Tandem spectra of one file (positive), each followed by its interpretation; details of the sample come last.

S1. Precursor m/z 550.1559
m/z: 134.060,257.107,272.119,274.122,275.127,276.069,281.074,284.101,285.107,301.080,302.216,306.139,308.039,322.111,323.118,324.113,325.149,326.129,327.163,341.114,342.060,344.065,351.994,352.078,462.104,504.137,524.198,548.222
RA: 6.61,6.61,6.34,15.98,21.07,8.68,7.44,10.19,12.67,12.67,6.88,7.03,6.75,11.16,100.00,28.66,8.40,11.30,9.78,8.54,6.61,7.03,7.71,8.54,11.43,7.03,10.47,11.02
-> Candidate ion formulas, none certain: C25H28NO13+ 0.18; C18H33NO16P+ 0.18. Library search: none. Retention 6.1 min.

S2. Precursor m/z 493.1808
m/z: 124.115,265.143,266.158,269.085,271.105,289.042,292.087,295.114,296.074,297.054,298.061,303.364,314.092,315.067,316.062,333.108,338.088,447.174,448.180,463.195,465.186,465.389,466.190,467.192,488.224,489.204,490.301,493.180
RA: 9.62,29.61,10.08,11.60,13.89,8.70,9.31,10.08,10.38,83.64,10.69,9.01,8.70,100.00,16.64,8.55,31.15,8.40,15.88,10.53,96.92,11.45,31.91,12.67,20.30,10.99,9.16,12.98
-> Precursor loses CO to 465.186. Candidate ion formulas, none certain: C27H29N2O5S+ 0.20; C30H25N2O5+ 0.12. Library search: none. Retention 6.0 min.

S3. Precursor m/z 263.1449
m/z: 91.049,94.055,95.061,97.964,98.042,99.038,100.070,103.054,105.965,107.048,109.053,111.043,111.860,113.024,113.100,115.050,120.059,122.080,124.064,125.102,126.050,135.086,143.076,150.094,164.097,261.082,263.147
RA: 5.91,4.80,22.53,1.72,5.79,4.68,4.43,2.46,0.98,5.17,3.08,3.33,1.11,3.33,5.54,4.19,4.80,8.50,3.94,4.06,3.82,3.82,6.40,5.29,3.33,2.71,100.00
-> Formula: undetermined. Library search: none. Retention 4.7 min.

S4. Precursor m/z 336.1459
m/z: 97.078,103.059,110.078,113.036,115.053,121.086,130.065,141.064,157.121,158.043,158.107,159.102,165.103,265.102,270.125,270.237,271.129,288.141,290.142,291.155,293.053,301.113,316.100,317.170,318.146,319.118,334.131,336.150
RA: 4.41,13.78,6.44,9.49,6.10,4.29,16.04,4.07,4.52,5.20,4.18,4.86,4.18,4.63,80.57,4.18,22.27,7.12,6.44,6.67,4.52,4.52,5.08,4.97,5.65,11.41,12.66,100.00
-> Precursor loses NH3 to 319.118. Fragments with one fitting formula: 121.086 C5H13O3+, 97.078 C5H9N2+. Candidate ion formulas, none certain: C17H23ClN3O2+ 0.30; C18H18N5O2+ 0.11. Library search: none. Retention 6.3 min.

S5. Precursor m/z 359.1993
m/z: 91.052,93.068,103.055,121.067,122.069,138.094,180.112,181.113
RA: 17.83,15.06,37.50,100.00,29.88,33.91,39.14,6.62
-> The ion is C20H27N2O4+. Retention 6.2 min.

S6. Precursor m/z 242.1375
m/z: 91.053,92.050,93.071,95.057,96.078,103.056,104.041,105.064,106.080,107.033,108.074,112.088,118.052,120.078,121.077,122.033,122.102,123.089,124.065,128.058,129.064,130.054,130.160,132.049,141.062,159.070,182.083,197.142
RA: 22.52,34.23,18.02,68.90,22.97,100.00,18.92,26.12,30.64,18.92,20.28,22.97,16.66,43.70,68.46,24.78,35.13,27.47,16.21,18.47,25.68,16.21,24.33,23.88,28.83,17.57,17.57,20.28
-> Precursor loses C6H10O4 to 96.078. Fragments with one fitting formula: 130.160 C8H20N+, 93.071 C7H9+. Formula: undetermined. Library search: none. Retention 5.6 min.

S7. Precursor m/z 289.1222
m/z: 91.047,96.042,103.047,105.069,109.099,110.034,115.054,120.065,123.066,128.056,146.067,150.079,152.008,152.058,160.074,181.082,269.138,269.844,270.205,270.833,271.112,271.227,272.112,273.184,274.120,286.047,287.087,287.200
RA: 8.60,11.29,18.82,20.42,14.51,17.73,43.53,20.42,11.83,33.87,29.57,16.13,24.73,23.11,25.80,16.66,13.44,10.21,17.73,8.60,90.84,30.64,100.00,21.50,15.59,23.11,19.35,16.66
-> Precursor loses H2O to 271.112. Fragments with one fitting formula: 120.065 C4H10NO3+. Formula: undetermined. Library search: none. Retention 5.3 min.

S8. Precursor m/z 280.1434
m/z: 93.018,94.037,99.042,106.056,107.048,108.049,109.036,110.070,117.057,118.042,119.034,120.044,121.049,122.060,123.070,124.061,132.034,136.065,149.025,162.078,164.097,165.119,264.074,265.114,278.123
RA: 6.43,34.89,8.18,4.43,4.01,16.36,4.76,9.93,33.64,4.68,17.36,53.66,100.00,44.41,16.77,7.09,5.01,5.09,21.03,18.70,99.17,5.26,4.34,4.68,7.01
ann: -,-,-,-,-,-,-,C5H8N3+,-,-,C5H3N4+,C7H6NO+,C5H5N4+,C7H8NO+,-,-,-,-,C8H5O3+,C7H8N5+,-,-,-,-,-
-> Tentative composition C12H18N5O3+. Class: Purine nucleosides. Retention 4.9 min.
Candidates for C12H17N5O3 [M+H]+, with the chance of each: CN(C)c1ncnc2c1ncn2C1CC(O)C(CO)O1 0.18; CN(C)c1ncnc2c1ncn2C1OC(CO)CC1O (in silico) 0.07; none of these 0.75

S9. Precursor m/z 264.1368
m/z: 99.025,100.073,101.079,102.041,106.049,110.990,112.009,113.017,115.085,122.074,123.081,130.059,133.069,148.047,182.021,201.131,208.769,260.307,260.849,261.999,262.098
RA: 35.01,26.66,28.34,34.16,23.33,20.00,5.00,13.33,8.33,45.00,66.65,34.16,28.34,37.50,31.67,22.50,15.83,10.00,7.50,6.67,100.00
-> Fragments with one fitting formula: 115.085 C5H11N2O+, 106.049 C3H8NO3+. Formula: undetermined. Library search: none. Retention 5.2 min.

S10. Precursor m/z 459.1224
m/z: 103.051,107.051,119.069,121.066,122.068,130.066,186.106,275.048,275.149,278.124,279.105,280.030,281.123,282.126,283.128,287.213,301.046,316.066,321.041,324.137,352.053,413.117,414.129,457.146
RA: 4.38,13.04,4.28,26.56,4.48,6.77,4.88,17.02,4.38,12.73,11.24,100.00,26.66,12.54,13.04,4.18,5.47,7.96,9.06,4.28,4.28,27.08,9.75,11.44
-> Precursor loses CH2O2 to 413.117. Candidate ion formulas, none certain: C22H23N2O7S+ 0.23. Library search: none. Retention 6.3 min.

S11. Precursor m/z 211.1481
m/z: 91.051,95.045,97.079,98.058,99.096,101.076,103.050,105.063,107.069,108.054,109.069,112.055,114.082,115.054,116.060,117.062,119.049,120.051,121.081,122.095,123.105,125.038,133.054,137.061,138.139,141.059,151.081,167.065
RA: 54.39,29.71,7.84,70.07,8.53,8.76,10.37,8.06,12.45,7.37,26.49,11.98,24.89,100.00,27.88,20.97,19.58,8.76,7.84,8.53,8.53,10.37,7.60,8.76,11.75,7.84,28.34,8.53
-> Formula: undetermined. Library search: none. Retention 6.0 min.

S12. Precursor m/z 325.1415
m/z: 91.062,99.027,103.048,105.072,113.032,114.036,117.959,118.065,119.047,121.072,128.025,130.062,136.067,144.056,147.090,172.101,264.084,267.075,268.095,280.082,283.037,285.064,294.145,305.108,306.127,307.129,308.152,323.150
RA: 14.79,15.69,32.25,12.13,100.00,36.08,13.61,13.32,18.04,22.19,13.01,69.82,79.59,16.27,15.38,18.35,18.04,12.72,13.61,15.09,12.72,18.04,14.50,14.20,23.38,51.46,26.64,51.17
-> Precursor loses H2O to 307.129, C2H7N to 280.082. Formula: undetermined. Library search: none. Retention 6.4 min.

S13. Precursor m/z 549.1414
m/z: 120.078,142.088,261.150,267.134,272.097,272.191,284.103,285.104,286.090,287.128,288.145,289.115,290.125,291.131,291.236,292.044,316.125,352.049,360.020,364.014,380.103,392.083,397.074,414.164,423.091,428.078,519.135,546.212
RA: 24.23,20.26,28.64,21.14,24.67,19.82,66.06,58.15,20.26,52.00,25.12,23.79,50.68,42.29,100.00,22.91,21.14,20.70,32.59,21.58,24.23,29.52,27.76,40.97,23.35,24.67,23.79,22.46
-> Fragments with one fitting formula: 142.088 C7H12NO2+. Candidate ion formulas, none certain: C16H31N4O13P2+ 0.09. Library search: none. Retention 5.4 min.

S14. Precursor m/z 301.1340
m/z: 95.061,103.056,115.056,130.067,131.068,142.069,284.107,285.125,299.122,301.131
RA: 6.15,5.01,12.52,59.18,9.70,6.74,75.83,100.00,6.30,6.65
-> Tentative composition C15H17N4O3+. This scan alone may not settle the call. Some main peaks are unassigned, so the spectrum may be mixed. Retention 5.9 min.

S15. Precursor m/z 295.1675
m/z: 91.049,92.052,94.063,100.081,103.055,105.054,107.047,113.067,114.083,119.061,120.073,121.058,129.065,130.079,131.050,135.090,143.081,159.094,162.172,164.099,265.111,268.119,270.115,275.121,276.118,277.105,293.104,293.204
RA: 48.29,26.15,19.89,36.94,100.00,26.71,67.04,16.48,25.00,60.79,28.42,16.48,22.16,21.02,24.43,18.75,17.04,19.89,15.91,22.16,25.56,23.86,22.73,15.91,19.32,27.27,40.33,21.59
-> Fragments with one fitting formula: 162.172 C6H20N5+, 105.054 C4H9O3+. Formula: undetermined. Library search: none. Retention 5.8 min.

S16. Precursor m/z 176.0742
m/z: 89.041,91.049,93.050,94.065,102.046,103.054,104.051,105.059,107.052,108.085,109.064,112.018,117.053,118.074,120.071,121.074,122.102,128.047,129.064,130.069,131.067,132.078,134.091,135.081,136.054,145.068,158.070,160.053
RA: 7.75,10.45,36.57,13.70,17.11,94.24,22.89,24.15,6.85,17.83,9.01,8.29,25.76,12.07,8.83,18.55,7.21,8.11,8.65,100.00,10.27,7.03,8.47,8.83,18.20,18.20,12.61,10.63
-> Precursor loses CH2O2 to 130.069. Formula: undetermined. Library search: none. Retention 4.7 min.

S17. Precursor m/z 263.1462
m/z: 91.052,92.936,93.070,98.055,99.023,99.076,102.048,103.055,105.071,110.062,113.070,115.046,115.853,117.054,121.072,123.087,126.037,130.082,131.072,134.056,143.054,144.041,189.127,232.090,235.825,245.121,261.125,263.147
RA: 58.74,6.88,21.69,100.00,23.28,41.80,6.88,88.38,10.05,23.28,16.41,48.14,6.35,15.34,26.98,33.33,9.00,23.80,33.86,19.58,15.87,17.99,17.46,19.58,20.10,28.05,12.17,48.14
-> Fragments with one fitting formula: 117.054 C5H9O3+. Formula: undetermined. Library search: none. Retention 6.3 min.

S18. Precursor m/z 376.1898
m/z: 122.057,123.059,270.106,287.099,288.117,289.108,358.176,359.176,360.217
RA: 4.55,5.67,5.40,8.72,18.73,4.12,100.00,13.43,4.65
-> Precursor loses H2O to 358.176. Candidate ion formulas, none certain: C20H27FN3OS+ 0.12. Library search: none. Retention 5.0 min.

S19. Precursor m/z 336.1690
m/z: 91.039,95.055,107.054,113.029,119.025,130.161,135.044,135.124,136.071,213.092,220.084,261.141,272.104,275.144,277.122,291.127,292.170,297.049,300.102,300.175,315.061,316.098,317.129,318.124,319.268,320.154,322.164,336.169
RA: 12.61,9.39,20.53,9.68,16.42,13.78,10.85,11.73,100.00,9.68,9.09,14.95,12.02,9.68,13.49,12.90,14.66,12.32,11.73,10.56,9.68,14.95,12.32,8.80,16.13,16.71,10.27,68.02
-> Fragments with one fitting formula: 130.161 C8H20N+, 91.039 C3H7O3+. Formula: undetermined. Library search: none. Retention 5.7 min.

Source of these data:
Sample origin: Micromonospora aurantiaca
MS platform: micrOTOF-Q II
Preparation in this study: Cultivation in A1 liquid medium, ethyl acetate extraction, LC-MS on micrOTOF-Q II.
Sample: material: culture extract; extract: ethyl acetate; medium: A1 liquid medium
Study: Dataset Creation from GNPS Molcular Networking - LOTE03
Keywords: Marine, Bacteria
Accession: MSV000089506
